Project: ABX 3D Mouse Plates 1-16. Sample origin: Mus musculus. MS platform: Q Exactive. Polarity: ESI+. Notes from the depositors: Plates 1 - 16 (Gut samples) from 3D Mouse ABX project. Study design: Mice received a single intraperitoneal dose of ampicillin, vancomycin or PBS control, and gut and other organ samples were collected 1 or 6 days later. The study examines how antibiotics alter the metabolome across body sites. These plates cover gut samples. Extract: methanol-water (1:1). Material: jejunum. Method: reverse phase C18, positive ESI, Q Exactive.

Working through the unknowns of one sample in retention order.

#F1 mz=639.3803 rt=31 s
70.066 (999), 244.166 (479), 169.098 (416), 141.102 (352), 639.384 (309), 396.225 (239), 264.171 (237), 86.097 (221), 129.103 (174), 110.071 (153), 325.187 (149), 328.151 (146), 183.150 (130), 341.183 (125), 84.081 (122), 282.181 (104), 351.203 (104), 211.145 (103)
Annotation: Tentatively CC(C)CC(NC(=O)C1CCCN1C(=O)C(C)N)C(=O)NC(CC(N)=O)C(=O)N1CCCC1C(=O)NC(CCCCN)C(=O)O or a related isomer (C29H50N8O8, [M+H]+). Class: Peptidomimetics.
Candidates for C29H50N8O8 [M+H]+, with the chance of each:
19% CC(C)CC(NC(=O)C1CCCN1C(=O)C(C)N)C(=O)NC(CC(N)=O)C(=O)N1CCCC1C(=O)NC(CCCCN)C(=O)O
81% something else
Assigned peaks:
70.066 = C4H8N+
84.081 = C5H10N+
86.097 = C5H12N+
110.071 = C5H8N3+
141.102 = C7H13N2O+
169.098 = C8H13N2O2+
183.150 = C10H19N2O+
211.145 = C11H19N2O2+
244.166 = C11H22N3O3+
264.171 = C14H22N3O2+
396.225 = C18H30N5O5+
639.384 = C29H51N8O8+ precursor

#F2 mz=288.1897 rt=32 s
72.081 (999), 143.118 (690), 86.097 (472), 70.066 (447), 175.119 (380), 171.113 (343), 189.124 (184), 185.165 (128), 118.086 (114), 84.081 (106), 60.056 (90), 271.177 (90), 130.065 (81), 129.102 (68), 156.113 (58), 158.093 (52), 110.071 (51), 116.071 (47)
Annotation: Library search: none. Formula: undetermined. Fragments with one fitting formula: 118.086 C5H12NO2+, 86.097 C5H12N+, 84.081 C5H10N+, 72.081 C4H10N+, 70.066 C4H8N+. Commonly read as 86.097 (leucine or isoleucine immonium), 70.066 (proline immonium), though other structures fit.

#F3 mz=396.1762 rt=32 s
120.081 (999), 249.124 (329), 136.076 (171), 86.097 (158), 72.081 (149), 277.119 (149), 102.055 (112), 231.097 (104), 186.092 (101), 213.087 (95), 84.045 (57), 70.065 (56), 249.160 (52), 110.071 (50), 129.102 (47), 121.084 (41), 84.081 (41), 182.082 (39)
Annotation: Tentatively Phe-Glu-Thr, CC(O)C(NC(=O)C(CCC(=O)O)NC(=O)C(N)Cc1ccccc1)C(=O)O or a related isomer (C18H25N3O7, [M+H]+).
Candidates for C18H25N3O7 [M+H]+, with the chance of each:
40% Phe-Glu-Thr, CC(O)C(NC(=O)C(CCC(=O)O)NC(=O)C(N)Cc1ccccc1)C(=O)O
20% Glu-Phe-Thr, CC(O)C(NC(=O)C(Cc1ccccc1)NC(=O)C(N)CCC(=O)O)C(=O)O
40% something else
Assigned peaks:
70.065 = C4H8N+
72.081 = C4H10N+
84.045 = C4H6NO+
84.081 = C5H10N+
86.097 = C5H12N+
102.055 = C4H8NO2+
110.071 = C5H8N3+
120.081 = C8H10N+
136.076 = C8H10NO+
186.092 = C12H12NO+
213.087 = C9H13N2O4+
231.097 = C9H15N2O5+
249.124 = C13H17N2O3+
249.160 = C14H21N2O2+
277.119 = C14H17N2O4+

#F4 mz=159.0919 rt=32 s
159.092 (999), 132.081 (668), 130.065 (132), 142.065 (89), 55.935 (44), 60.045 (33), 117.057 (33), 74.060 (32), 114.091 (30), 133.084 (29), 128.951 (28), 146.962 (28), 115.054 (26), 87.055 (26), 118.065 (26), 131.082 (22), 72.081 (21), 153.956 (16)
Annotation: Ion C10H11N2+, likely [M+H]+ of C10H10N2; structure open.
Candidates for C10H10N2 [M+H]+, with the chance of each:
15% 1,2,3,4-tetrahydropyrrolo[2,3-b]indole, c1ccc2c3c([nH]c2c1)NCC3
85% something else
Assigned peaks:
130.065 = C9H8N+
132.081 = C9H10N+
142.065 = C10H8N+
159.092 = C10H11N2+ precursor

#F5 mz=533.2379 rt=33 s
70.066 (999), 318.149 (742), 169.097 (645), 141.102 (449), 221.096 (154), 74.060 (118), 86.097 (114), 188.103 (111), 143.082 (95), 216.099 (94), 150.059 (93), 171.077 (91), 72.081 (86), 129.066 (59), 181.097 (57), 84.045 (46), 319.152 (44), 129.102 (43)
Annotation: Ion C21H37N6O8S+, likely [M+H]+ of C21H36N6O8S; structure open.
Candidates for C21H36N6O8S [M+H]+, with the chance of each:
11% CSCCC(NC(=O)C(C)NC(=O)C1CCCN1C(=O)C(NC(=O)C(N)CC(N)=O)C(C)O)C(=O)O (in silico)
89% something else
Assigned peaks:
70.066 = C4H8N+
72.081 = C4H10N+
74.060 = C3H8NO+
84.045 = C4H6NO+
86.097 = C5H12N+
129.066 = C5H9N2O2+
141.102 = C7H13N2O+
143.082 = C6H11N2O2+
150.059 = C5H12NO2S+
169.097 = C8H13N2O2+
171.077 = C7H11N2O3+
181.097 = C9H13N2O2+
188.103 = C7H14N3O3+
216.099 = C8H14N3O4+
318.149 = C13H24N3O4S+

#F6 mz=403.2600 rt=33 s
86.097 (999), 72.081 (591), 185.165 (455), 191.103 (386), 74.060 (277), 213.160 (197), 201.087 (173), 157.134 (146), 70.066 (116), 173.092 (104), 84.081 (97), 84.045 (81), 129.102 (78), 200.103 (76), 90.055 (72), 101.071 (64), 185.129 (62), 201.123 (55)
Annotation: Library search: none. Formula candidates: C23H35N2O4+ (94% of fragment height). Top candidate: [M+H]+ of C23H34N2O4. Under C23H35N2O4+: assigned ions: 213.160 C11H21N2O2+, 201.123 C9H17N2O3+, 201.087 C8H13N2O4+, 191.103 C7H15N2O4+, 185.165 C10H21N2O+, 185.129 C9H17N2O2+, 173.092 C7H13N2O3+, 157.134 C8H17N2O+, 101.071 C4H9N2O+, 90.055 C3H8NO2+, 86.097 C5H12N+, 84.081 C5H10N+, 84.045 C4H6NO+, 74.060 C3H8NO+, 72.081 C4H10N+, 70.066 C4H8N+.

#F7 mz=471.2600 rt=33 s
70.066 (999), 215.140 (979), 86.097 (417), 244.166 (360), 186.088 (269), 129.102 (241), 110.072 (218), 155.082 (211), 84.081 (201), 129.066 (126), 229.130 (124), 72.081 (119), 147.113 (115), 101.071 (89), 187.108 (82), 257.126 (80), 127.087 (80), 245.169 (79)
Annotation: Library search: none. Formula candidates: C25H35N4O5+ (97% of fragment height). Fragments with one fitting formula: 155.082 C7H11N2O2+, 147.113 C6H15N2O2+, 129.066 C5H9N2O2+, 127.087 C6H11N2O+, 110.072 C5H8N3+, 101.071 C4H9N2O+, 86.097 C5H12N+, 84.081 C5H10N+, 72.081 C4H10N+, 70.066 C4H8N+. Commonly read as 110.072 (histidine immonium), 86.097 (leucine or isoleucine immonium), 84.081 (lysine or pipecolate immonium), though other structures fit.

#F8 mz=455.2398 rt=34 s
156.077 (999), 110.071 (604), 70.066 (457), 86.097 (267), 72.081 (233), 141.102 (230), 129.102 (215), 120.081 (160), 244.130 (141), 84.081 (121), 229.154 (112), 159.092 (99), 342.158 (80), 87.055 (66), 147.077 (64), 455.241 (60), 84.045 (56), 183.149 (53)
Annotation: Tentatively CC(C)CC(N)C(=O)NC(Cc1c[nH]c2ccccc12)C(=O)NC(Cc1cnc[nH]1)C(=O)O or a related isomer (C23H30N6O4, [M+H]+). Class: Polypeptides.
Candidates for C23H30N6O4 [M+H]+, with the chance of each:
21% CCC(C)C(N)C(=O)NC(Cc1c[nH]c2ccccc12)C(=O)NC(Cc1cnc[nH]1)C(=O)O
9% CC(C)CC(N)C(=O)NC(Cc1c[nH]c2ccccc12)C(=O)NC(Cc1cnc[nH]1)C(=O)O
4% CCC(C)C(NC(=O)C(N)Cc1c[nH]c2ccccc12)C(=O)NC(Cc1cnc[nH]1)C(=O)O
66% something else
Assigned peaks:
70.066 = C4H8N+
72.081 = C4H10N+
84.045 = C4H6NO+
84.081 = C5H10N+
86.097 = C5H12N+
87.055 = C3H7N2O+
110.071 = C5H8N3+
120.081 = C8H10N+
141.102 = C7H13N2O+
147.077 = C5H11N2O3+
156.077 = C6H10N3O2+
159.092 = C10H11N2+
183.149 = C10H19N2O+
244.130 = C10H18N3O4+
455.241 = C23H31N6O4+ precursor

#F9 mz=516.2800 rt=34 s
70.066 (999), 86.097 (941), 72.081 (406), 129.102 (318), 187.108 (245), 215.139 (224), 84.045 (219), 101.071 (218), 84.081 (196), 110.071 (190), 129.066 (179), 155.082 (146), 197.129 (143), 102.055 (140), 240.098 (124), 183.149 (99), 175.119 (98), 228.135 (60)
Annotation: Ion formula probably C21H38N7O8+. This scan alone may not settle the call.
Assigned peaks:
70.066 = C4H8N+
72.081 = C4H10N+
84.045 = C4H6NO+
84.081 = C5H10N+
86.097 = C5H12N+
101.071 = C4H9N2O+
102.055 = C4H8NO2+
110.071 = C5H8N3+
129.066 = C5H9N2O2+
155.082 = C7H11N2O2+
175.119 = C6H15N4O2+
183.149 = C10H19N2O+
187.108 = C8H15N2O3+
197.129 = C10H17N2O2+
215.139 = C10H19N2O3+
228.135 = C10H18N3O3+
240.098 = C10H14N3O4+

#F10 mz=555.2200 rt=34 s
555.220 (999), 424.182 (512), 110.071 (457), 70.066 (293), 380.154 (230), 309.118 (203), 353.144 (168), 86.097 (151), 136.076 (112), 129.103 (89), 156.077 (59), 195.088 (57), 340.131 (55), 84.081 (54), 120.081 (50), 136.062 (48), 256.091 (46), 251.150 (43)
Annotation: Ion C21H36N6NaO8S+, likely [M+Na]+ of C21H36N6O8S; structure open. Class: Polypeptides. This scan alone may not settle the call.
Candidates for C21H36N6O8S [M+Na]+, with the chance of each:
12% CSCCC(NC(=O)C(C)NC(=O)C1CCCN1C(=O)C(NC(=O)C(N)CC(N)=O)C(C)O)C(=O)O (in silico)
88% something else
Assigned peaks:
70.066 = C4H8N+
84.081 = C5H10N+
86.097 = C5H12N+
110.071 = C5H8N3+
120.081 = C8H10N+
136.062 = C5H6N5+
136.076 = C8H10NO+
156.077 = C6H10N3O2+
195.088 = C8H11N4O2+
309.118 = C11H18N4NaO5+
340.131 = C13H23N3NaO4S+
555.220 = C21H36N6NaO8S+ precursor

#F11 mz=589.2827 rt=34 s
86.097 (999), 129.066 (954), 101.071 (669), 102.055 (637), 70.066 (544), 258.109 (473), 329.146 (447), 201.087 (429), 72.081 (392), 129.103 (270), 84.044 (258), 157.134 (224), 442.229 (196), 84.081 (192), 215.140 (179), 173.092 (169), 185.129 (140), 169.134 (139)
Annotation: Ion C24H41N6O11+, likely [M+H]+ of C24H40N6O11; structure open. Class: Carboxylic acids and derivatives.
Assigned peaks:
70.066 = C4H8N+
72.081 = C4H10N+
84.044 = C4H6NO+
84.081 = C5H10N+
86.097 = C5H12N+
101.071 = C4H9N2O+
102.055 = C4H8NO2+
129.066 = C5H9N2O2+
157.134 = C8H17N2O+
169.134 = C9H17N2O+
173.092 = C7H13N2O3+
185.129 = C9H17N2O2+
201.087 = C8H13N2O4+
215.140 = C10H19N2O3+
258.109 = C10H16N3O5+

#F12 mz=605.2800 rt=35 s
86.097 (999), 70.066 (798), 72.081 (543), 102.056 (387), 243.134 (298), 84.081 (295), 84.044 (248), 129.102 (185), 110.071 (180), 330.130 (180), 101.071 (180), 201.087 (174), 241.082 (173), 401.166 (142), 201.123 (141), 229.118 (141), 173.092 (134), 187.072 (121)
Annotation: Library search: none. Formula: undetermined. Fragments with one fitting formula: 173.092 C7H13N2O3+, 110.071 C5H8N3+, 102.056 C4H8NO2+, 101.071 C4H9N2O+, 86.097 C5H12N+, 84.081 C5H10N+, 84.044 C4H6NO+, 72.081 C4H10N+, 70.066 C4H8N+. Commonly read as 110.071 (histidine immonium), 86.097 (leucine or isoleucine immonium), 84.081 (lysine or pipecolate immonium), though other structures fit.

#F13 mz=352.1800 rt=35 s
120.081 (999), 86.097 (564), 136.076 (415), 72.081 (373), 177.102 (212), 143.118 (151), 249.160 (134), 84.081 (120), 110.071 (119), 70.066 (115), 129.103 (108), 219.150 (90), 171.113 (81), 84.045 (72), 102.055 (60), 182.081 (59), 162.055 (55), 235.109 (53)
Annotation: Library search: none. Formula candidates: C16H26N5O2S+ (94% of fragment height). Fragments with one fitting formula: 171.113 C8H15N2O2+, 143.118 C7H15N2O+, 136.076 C8H10NO+, 120.081 C8H10N+, 110.071 C5H8N3+, 102.055 C4H8NO2+, 86.097 C5H12N+, 84.081 C5H10N+, 84.045 C4H6NO+, 72.081 C4H10N+, 70.066 C4H8N+. Commonly read as 136.076 (tyrosine immonium), 120.081 (phenylalanine immonium), 86.097 (leucine or isoleucine immonium), though other structures fit.

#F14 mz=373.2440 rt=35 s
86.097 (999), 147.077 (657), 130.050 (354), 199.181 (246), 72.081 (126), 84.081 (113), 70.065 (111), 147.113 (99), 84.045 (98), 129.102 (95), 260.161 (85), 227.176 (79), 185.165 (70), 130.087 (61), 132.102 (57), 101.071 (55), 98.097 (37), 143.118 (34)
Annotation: Tentatively Ile-Ile-Gln, CCC(C)C(N)C(=O)NC(C(=O)NC(CCC(N)=O)C(=O)O)C(C)CC or a related isomer (C17H32N4O5, [M+H]+).
Candidates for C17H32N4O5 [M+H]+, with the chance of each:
12% Ile-Ile-Gln, CCC(C)C(N)C(=O)NC(C(=O)NC(CCC(N)=O)C(=O)O)C(C)CC
4% Ile-Leu-Gln, CCC(C)C(N)C(=O)NC(CC(C)C)C(=O)NC(CCC(N)=O)C(=O)O
3% Leu-Leu-Gln, CC(C)CC(N)C(=O)NC(CC(C)C)C(=O)NC(CCC(N)=O)C(=O)O
81% something else
Assigned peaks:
70.065 = C4H8N+
72.081 = C4H10N+
84.045 = C4H6NO+
84.081 = C5H10N+
86.097 = C5H12N+
101.071 = C4H9N2O+
130.050 = C5H8NO3+
130.087 = C6H12NO2+
132.102 = C6H14NO2+
147.077 = C5H11N2O3+
147.113 = C6H15N2O2+
185.165 = C10H21N2O+
199.181 = C11H23N2O+
227.176 = C12H23N2O2+
260.161 = C11H22N3O4+

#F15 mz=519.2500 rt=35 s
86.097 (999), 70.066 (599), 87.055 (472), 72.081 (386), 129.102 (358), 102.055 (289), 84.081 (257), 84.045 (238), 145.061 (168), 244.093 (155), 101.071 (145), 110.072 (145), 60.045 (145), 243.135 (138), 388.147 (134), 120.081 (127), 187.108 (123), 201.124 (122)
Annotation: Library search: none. Formula candidates: C18H39N4O13+ (100% of fragment height). Fragments with one fitting formula: 145.061 C5H9N2O3+, 120.081 C8H10N+, 110.072 C5H8N3+, 102.055 C4H8NO2+, 101.071 C4H9N2O+, 87.055 C3H7N2O+, 86.097 C5H12N+, 84.081 C5H10N+, 84.045 C4H6NO+, 72.081 C4H10N+, 70.066 C4H8N+, 60.045 C2H6NO+. Commonly read as 86.097 (leucine or isoleucine immonium), 84.081 (lysine or pipecolate immonium), 84.045 (glutamate or glutamine fragment), though other structures fit.

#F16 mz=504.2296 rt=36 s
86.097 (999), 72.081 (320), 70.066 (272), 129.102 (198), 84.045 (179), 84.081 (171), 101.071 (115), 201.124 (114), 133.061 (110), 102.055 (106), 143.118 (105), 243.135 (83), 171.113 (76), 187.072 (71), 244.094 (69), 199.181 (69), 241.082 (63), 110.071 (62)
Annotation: Ion formula probably C20H34N5O10+.
Assigned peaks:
70.066 = C4H8N+
72.081 = C4H10N+
84.045 = C4H6NO+
84.081 = C5H10N+
86.097 = C5H12N+
101.071 = C4H9N2O+
102.055 = C4H8NO2+
110.071 = C5H8N3+
133.061 = C4H9N2O3+
143.118 = C7H15N2O+
171.113 = C8H15N2O2+
187.072 = C7H11N2O4+
199.181 = C11H23N2O+
201.124 = C9H17N2O3+
241.082 = C10H13N2O5+
243.135 = C11H19N2O4+
244.094 = C9H14N3O5+

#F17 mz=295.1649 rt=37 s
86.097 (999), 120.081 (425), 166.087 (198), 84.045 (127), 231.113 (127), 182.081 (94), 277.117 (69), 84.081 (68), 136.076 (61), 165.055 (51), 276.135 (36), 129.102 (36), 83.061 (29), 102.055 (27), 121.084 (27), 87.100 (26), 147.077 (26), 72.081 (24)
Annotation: Tentatively H-Leu-Tyr-OH, CC(C)CC(N)C(=O)NC(Cc1ccc(O)cc1)C(=O)O or a related isomer (C15H22N2O4, [M+H]+). Class: Carboxylic acids and derivatives.
Candidates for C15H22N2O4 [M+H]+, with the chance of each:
55% H-Leu-Tyr-OH, CC(C)CC(N)C(=O)NC(Cc1ccc(O)cc1)C(=O)O
11% Ile-Tyr, CCC(C)C(N)C(=O)NC(Cc1ccc(O)cc1)C(=O)O
34% something else
Assigned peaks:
84.045 = C4H6NO+
84.081 = C5H10N+
86.097 = C5H12N+
120.081 = C8H10N+
136.076 = C8H10NO+
165.055 = C9H9O3+
166.087 = C9H12NO2+
182.081 = C9H12NO3+
231.113 = C13H15N2O2+

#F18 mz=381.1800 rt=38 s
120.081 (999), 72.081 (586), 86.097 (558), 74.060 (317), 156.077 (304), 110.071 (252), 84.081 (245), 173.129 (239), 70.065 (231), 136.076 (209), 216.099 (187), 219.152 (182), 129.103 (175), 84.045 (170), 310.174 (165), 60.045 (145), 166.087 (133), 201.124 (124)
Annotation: Ion formula probably C14H29N4O6S+. Another ion of the same compound would help confirm this.
Assigned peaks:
60.045 = C2H6NO+
70.065 = C4H8N+
72.081 = C4H10N+
74.060 = C3H8NO+
84.045 = C4H6NO+
84.081 = C5H10N+
86.097 = C5H12N+
110.071 = C5H8N3+
120.081 = C8H10N+
136.076 = C8H10NO+
156.077 = C6H10N3O2+
166.087 = C9H12NO2+
173.129 = C8H17N2O2+
201.124 = C9H17N2O3+
216.099 = C8H14N3O4+

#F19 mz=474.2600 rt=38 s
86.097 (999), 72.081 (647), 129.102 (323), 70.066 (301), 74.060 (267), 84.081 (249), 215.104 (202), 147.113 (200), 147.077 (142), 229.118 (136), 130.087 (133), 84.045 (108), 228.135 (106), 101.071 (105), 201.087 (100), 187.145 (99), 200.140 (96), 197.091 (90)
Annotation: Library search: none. Formula candidates: C25H36N3O6+ (97% of fragment height). Fragments with one fitting formula: 147.113 C6H15N2O2+, 147.077 C5H11N2O3+, 130.087 C6H12NO2+, 101.071 C4H9N2O+, 86.097 C5H12N+, 84.081 C5H10N+, 84.045 C4H6NO+, 74.060 C3H8NO+, 72.081 C4H10N+, 70.066 C4H8N+. Commonly read as 86.097 (leucine or isoleucine immonium), 84.081 (lysine or pipecolate immonium), 70.066 (proline immonium), though other structures fit.

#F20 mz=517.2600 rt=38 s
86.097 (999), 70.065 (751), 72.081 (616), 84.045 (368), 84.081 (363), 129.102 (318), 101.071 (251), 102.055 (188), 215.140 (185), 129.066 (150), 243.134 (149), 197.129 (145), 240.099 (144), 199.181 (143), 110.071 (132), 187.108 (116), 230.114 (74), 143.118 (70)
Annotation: Ion C21H37N6O9+, likely [M+H]+ of C21H36N6O9; structure open. This scan alone may not settle the call.
Candidates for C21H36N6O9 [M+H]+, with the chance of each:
11% CC(C)C(NC(=O)C(N)CO)C(=O)NC(CC(N)=O)C(=O)N1CCCC1C(=O)NC(C(=O)O)C(C)O (in silico)
89% something else
Assigned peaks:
70.065 = C4H8N+
72.081 = C4H10N+
84.045 = C4H6NO+
84.081 = C5H10N+
86.097 = C5H12N+
101.071 = C4H9N2O+
102.055 = C4H8NO2+
110.071 = C5H8N3+
129.066 = C5H9N2O2+
143.118 = C7H15N2O+
187.108 = C8H15N2O3+
197.129 = C10H17N2O2+
199.181 = C11H23N2O+
215.140 = C10H19N2O3+
230.114 = C9H16N3O4+
240.099 = C10H14N3O4+
243.134 = C11H19N2O4+

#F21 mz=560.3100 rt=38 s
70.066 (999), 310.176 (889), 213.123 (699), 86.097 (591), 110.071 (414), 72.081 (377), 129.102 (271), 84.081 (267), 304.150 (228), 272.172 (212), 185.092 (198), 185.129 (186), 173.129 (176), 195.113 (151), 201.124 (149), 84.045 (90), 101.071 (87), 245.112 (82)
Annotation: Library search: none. Formula: undetermined. Fragments with one fitting formula: 173.129 C8H17N2O2+, 110.071 C5H8N3+, 101.071 C4H9N2O+, 86.097 C5H12N+, 84.081 C5H10N+, 84.045 C4H6NO+, 72.081 C4H10N+, 70.066 C4H8N+. Commonly read as 110.071 (histidine immonium), 86.097 (leucine or isoleucine immonium), 84.081 (lysine or pipecolate immonium), though other structures fit.

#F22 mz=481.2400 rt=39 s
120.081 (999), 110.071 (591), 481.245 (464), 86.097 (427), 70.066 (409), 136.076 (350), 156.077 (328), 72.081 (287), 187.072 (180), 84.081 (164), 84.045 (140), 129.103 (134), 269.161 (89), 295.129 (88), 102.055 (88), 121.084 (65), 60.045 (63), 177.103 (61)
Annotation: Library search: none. Formula candidates: C21H33N6O7+ (97% of fragment height). Fragments with one fitting formula: 156.077 C6H10N3O2+, 136.076 C8H10NO+, 120.081 C8H10N+, 110.071 C5H8N3+, 102.055 C4H8NO2+, 86.097 C5H12N+, 84.081 C5H10N+, 84.045 C4H6NO+, 72.081 C4H10N+, 70.066 C4H8N+, 60.045 C2H6NO+. Commonly read as 136.076 (tyrosine immonium), 120.081 (phenylalanine immonium), 110.071 (histidine immonium), though other structures fit.

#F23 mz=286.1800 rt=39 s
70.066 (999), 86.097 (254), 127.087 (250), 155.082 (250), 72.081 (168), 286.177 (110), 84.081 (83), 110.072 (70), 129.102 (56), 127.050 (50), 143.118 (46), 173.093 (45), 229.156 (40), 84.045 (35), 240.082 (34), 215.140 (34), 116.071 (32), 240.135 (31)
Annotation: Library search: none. Formula candidates: C18H24NO2+ (46% of fragment height). Fragments with one fitting formula: 110.072 C5H8N3+, 86.097 C5H12N+, 84.081 C5H10N+, 72.081 C4H10N+, 70.066 C4H8N+. Commonly read as 86.097 (leucine or isoleucine immonium), 70.066 (proline immonium), though other structures fit.

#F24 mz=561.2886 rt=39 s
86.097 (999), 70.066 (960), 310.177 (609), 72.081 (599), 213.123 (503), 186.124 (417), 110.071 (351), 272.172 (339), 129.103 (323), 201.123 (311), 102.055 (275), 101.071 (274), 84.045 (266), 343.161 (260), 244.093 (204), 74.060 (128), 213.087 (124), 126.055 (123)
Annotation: Ion C23H41N6O10+, likely [M+H]+ of C23H40N6O10; structure open. This scan alone may not settle the call.
Assigned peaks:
70.066 = C4H8N+
72.081 = C4H10N+
74.060 = C3H8NO+
84.045 = C4H6NO+
86.097 = C5H12N+
101.071 = C4H9N2O+
102.055 = C4H8NO2+
110.071 = C5H8N3+
126.055 = C6H8NO2+
186.124 = C8H16N3O2+
201.123 = C9H17N2O3+
213.087 = C9H13N2O4+
213.123 = C10H17N2O3+
244.093 = C9H14N3O5+
272.172 = C11H22N5O3+
310.177 = C15H24N3O4+

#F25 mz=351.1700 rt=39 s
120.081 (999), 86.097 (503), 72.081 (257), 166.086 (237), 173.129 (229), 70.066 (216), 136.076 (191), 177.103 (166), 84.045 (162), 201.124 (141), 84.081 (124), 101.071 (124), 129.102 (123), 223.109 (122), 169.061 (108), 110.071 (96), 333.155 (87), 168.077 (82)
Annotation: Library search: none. Formula candidates: C21H23N2O3+ (86% of fragment height). Top candidate: [M+H]+ of C21H22N2O3. Under C21H23N2O3+: assigned ions: 223.109 C11H15N2O3+, 201.124 C9H17N2O3+, 177.103 C10H13N2O+, 169.061 C7H9N2O3+, 166.086 C9H12NO2+, 136.076 C8H10NO+, 120.081 C8H10N+, 101.071 C4H9N2O+, 86.097 C5H12N+, 84.081 C5H10N+, 84.045 C4H6NO+, 72.081 C4H10N+, 70.066 C4H8N+.
